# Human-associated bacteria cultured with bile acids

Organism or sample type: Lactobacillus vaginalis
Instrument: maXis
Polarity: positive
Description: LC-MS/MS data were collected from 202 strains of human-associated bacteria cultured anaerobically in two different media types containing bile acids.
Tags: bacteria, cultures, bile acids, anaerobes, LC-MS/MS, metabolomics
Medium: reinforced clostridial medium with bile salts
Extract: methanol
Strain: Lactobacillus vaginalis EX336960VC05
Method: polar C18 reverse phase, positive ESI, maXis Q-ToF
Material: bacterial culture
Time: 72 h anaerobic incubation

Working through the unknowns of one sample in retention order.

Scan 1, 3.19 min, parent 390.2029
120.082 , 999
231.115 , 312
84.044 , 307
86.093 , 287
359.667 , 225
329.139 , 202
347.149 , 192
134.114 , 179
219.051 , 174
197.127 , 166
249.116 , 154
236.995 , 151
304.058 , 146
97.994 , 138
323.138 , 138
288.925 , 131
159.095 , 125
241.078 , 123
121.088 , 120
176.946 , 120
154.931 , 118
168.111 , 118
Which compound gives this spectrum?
Tentative composition C20H28N3O5+.

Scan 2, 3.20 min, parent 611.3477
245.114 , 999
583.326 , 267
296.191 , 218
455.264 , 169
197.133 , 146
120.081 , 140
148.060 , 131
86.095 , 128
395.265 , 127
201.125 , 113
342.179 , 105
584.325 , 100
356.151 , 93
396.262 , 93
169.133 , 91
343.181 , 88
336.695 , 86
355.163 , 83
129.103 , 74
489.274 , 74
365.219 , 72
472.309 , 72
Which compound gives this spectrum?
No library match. No formula scored well. Low-mass fragments fit 120.081 C8H10N+.

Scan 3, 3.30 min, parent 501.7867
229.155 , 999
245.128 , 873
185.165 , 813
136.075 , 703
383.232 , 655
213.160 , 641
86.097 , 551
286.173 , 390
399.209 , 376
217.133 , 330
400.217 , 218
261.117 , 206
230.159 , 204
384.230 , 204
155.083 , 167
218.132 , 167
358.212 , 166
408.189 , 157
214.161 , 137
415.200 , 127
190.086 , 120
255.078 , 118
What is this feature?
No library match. No formula scored well. Low-mass fragments fit 86.097 C5H12N+.

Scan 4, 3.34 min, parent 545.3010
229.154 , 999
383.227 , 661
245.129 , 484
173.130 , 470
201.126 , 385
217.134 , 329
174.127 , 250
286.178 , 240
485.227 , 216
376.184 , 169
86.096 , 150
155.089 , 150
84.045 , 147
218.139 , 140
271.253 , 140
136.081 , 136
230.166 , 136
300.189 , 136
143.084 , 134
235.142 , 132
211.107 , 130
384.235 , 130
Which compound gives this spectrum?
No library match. No formula scored well. Low-mass fragments fit 86.096 C5H12N+, 84.045 C4H6NO+.

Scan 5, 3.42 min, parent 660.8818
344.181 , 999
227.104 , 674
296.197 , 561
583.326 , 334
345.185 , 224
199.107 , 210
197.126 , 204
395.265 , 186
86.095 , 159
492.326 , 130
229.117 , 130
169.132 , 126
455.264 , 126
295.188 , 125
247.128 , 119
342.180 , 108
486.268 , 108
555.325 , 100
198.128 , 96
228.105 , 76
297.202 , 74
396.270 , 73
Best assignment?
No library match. No formula scored well. Low-mass fragments fit 86.095 C5H12N+.

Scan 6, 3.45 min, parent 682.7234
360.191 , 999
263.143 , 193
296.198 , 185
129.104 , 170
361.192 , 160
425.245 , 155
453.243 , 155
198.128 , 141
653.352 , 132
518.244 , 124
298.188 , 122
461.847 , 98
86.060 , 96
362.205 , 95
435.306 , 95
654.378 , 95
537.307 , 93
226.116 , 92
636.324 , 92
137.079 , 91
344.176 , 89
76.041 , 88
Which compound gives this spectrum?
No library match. No formula scored well. Low-mass fragments fit 86.060 C4H8NO+.

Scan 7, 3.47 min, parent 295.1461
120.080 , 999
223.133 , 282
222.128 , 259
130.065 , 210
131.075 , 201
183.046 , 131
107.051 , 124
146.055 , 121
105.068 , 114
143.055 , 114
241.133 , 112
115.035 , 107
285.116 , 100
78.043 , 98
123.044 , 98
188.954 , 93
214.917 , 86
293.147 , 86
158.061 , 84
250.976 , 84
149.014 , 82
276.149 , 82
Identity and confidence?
Ion C18H19N2O2+, likely [M+H]+ of C18H18N2O2; structure open. This scan alone may not settle the call.
Peak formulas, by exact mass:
- m/z 241.133 C15H17N2O+
- m/z 222.128 C16H16N+
- m/z 158.061 C10H8NO+
- m/z 130.065 C9H8N+
- m/z 123.044 C7H7O2+
- m/z 120.080 C8H10N+

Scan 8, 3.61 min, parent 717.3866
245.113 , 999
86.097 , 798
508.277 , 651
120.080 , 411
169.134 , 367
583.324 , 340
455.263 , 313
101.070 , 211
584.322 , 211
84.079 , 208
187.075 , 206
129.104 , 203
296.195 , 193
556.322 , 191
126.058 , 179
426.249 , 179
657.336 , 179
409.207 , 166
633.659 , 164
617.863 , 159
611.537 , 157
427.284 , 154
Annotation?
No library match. No formula scored well. Low-mass fragments fit 120.080 C8H10N+, 86.097 C5H12N+.
